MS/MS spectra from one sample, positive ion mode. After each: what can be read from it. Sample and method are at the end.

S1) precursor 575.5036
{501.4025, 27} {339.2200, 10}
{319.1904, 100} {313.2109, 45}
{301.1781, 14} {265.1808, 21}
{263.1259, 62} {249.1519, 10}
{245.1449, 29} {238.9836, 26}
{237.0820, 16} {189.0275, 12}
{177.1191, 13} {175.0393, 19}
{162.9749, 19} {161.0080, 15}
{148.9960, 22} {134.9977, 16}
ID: Ion formula probably C37H67O4+. This scan alone may not settle the call. Some main peaks are unassigned, so the spectrum may be mixed. Elutes at 30.0 min.

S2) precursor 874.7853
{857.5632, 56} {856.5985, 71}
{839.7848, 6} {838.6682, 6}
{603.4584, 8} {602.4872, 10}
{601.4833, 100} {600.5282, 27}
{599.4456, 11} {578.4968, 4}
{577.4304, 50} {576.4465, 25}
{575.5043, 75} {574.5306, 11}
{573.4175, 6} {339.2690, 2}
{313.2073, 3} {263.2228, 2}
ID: Ion formula probably C55H104NO6+. Some main peaks are unassigned, so the spectrum may be mixed. Elutes at 30.0 min.

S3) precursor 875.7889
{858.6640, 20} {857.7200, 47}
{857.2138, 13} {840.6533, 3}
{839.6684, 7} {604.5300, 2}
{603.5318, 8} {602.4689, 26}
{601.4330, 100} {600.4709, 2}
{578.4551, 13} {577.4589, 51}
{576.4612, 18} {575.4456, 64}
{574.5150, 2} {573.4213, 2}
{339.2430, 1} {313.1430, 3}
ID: Ion formula probably C55H104NO6+. What was isolated is the M+1 isotope of that ion. Elutes at 30.0 min.

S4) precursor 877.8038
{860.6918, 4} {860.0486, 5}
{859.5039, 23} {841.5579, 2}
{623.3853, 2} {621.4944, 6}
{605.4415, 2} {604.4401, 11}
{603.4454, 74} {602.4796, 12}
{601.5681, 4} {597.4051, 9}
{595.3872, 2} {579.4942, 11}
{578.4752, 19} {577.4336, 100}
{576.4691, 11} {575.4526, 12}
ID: Ion formula probably C55H106NO6+. What was isolated is the M+1 isotope of that ion. Elutes at 30.1 min.

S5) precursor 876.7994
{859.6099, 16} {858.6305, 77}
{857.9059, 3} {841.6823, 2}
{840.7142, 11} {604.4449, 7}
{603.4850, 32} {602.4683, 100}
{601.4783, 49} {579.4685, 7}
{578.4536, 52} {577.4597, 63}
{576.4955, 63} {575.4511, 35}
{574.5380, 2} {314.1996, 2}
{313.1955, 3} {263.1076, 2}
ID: Ion formula C55H106NO6+; adduct and structure open. This scan alone may not settle the call. Some main peaks are unassigned, so the spectrum may be mixed. Elutes at 30.1 min.

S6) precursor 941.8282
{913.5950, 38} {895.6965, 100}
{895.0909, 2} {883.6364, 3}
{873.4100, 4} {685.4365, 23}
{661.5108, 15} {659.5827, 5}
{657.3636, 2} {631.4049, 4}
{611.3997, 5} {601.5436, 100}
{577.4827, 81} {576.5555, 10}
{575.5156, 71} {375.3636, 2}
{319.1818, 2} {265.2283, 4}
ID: Ion formula probably C59H109N2O6+. Another ion of the same compound would help confirm this. Estimated probability 0.58. Elutes at 30.2 min.
Peaks:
- 661.5108: C39H69N2O6+
- 601.5436: C36H73O6+
- 577.4827: C36H65O5+
- 576.5555: C41H70N+
- 575.5156: C36H67N2O3+
- 265.2283: C16H29N2O+

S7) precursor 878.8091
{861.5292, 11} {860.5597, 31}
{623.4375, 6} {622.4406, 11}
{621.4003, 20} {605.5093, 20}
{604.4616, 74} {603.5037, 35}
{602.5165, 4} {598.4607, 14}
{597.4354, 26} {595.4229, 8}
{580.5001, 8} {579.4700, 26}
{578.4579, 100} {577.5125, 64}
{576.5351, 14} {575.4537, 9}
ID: Ion formula probably C55H108NO6+. This scan alone may not settle the call. Some main peaks are unassigned, so the spectrum may be mixed. Elutes at 30.2 min.

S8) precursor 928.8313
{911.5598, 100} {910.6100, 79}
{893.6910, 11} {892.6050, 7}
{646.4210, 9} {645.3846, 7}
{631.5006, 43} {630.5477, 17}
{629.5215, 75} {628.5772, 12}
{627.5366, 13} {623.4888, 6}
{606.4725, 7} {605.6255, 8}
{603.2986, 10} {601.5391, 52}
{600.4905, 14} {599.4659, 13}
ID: Ion formula probably C59H110NO6+. Some main peaks are unassigned, so the spectrum may be mixed. Elutes at 30.2 min.

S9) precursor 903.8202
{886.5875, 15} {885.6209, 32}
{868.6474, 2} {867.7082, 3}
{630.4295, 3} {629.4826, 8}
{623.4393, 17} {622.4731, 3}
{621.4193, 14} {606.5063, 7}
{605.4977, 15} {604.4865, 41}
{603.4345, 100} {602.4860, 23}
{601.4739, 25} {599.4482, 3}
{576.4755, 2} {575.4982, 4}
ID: Ion formula probably C57H108NO6+. What was isolated is the M+1 isotope of that ion. Elutes at 30.3 min.

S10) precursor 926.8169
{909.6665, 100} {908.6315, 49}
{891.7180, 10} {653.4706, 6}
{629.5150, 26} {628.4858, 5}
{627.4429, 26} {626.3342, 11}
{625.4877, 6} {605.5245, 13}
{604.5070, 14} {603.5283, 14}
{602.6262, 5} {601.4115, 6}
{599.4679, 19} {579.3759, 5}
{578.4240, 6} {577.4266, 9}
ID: Ion formula probably C59H108NO6+. Some main peaks are unassigned, so the spectrum may be mixed. Elutes at 30.4 min.

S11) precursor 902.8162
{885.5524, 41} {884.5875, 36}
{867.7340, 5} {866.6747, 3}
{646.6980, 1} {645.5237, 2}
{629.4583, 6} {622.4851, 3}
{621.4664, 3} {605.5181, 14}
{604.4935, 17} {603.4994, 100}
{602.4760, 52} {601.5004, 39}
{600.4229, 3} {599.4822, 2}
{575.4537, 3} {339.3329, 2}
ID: Likely formula C57H104O6 ([M+NH4]+, ion C57H108NO6+). Some main peaks are unassigned, so the spectrum may be mixed. Elutes at 30.4 min.

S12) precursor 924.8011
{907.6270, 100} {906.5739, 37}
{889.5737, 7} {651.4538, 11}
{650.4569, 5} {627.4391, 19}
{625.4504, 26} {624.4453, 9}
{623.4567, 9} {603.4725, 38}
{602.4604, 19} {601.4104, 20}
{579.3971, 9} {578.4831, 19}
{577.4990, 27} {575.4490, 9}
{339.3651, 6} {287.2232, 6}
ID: Ion formula C57H107NNaO6+; adduct and structure open. Another ion of the same compound would help confirm this. Some main peaks are unassigned, so the spectrum may be mixed. Elutes at 30.4 min.

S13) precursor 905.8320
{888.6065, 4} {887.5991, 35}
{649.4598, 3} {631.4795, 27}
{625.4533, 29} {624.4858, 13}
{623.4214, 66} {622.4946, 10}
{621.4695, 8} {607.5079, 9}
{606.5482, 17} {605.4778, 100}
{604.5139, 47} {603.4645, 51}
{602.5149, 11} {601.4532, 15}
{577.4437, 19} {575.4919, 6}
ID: Ion formula probably C57H110NO6+. What was isolated is the M+1 isotope of that ion. Elutes at 30.6 min.

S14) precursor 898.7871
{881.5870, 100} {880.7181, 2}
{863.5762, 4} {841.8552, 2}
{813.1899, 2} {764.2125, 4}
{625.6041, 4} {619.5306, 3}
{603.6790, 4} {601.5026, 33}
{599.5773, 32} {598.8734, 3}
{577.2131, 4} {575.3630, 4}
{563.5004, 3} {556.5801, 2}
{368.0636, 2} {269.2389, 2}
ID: Ion formula probably C57H104NO6+. Some main peaks are unassigned, so the spectrum may be mixed. Elutes at 31.0 min.

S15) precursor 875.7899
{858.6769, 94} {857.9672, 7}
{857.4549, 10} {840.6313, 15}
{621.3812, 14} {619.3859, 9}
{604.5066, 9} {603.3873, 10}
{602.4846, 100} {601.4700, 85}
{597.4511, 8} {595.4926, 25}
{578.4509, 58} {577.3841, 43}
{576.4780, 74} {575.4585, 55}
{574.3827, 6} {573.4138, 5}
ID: Ion formula probably C55H104NO6+. What was isolated is the M+1 isotope of that ion. Estimated probability 0.61. Elutes at 31.1 min.

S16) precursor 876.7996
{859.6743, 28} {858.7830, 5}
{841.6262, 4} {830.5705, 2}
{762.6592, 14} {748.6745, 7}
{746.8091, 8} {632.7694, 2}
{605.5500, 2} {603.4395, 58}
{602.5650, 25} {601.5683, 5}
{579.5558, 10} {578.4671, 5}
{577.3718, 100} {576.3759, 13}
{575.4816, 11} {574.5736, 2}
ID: Ion formula probably C55H106NO6+. This scan alone may not settle the call. Some main peaks are unassigned, so the spectrum may be mixed. Elutes at 31.2 min.

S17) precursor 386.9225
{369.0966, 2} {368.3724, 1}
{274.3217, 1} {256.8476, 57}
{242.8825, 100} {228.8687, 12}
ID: Reads as inorganic or metal-containing ion. Estimated probability 0.65. Elutes at 31.4 min.

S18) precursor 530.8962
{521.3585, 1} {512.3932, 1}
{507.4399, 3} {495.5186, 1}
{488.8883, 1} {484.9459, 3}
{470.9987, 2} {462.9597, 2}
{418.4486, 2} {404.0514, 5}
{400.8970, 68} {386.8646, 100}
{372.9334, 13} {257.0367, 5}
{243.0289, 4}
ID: Reads as inorganic or metal-containing ion. Estimated probability 0.65. Elutes at 31.4 min.

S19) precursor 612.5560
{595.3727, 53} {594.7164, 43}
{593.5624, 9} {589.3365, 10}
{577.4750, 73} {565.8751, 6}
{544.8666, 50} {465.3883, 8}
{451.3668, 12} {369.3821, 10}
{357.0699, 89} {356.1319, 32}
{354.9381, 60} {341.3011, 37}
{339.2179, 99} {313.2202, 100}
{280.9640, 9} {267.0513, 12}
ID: Ion formula probably C37H74NO5+. Some main peaks are unassigned, so the spectrum may be mixed. Elutes at 31.6 min.

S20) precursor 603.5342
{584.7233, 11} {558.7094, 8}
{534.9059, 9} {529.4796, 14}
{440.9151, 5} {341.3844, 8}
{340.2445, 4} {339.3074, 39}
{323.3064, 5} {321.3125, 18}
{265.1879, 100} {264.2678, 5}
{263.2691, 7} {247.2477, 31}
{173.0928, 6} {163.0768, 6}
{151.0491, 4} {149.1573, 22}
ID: Ion formula probably C39H71O4+. Some main peaks are unassigned, so the spectrum may be mixed. Elutes at 31.8 min.

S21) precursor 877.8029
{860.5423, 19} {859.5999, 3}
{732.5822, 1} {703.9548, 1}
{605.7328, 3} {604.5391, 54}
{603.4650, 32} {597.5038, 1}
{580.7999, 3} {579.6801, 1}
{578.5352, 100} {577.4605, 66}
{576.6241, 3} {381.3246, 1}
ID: Ion formula probably C55H106NO6+. What was isolated is the M+1 isotope of that ion. Elutes at 32.0 min.

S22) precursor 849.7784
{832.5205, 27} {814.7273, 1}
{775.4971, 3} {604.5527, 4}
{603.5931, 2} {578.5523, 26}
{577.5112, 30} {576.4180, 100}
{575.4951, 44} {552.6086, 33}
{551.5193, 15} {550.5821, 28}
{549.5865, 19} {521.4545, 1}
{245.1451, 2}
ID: Ion formula probably C53H102NO6+. What was isolated is the M+1 isotope of that ion. Elutes at 32.1 min.

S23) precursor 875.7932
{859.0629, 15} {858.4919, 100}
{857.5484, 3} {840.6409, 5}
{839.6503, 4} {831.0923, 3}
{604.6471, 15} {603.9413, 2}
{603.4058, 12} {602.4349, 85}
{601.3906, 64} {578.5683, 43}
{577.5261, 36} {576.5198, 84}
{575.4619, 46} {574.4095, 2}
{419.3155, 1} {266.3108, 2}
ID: Ion formula probably C55H104NO6+. What was isolated is the M+1 isotope of that ion. Elutes at 32.2 min.

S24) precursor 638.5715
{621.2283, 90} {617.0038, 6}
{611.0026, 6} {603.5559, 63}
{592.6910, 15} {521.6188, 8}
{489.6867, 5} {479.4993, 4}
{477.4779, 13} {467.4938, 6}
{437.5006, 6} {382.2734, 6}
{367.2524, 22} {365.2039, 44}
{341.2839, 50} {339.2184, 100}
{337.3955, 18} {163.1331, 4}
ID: Ion formula probably C39H76NO5+. This scan alone may not settle the call. Estimated probability 0.73. Elutes at 32.3 min.
Peaks:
- 341.2839: C24H37O+
- 339.2184: C19H31O5+
- 163.1331: C8H19O3+

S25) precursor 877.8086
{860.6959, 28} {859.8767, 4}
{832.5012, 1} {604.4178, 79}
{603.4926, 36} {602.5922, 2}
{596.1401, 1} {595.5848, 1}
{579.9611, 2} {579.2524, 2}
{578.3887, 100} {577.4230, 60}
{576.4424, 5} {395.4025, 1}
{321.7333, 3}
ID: Ion formula probably C55H106NO6+. What was isolated is the M+1 isotope of that ion. Elutes at 32.5 min.

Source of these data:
Sample origin: Mus musculus
MS platform: LTQ-FT Thermo Scientific
Run details: treatment: fasted, normal chow diet; genotype: wild type; material: hepatocyte lipid droplets; method: phospholipid positive mode LC-MS, FT-ICR
Title: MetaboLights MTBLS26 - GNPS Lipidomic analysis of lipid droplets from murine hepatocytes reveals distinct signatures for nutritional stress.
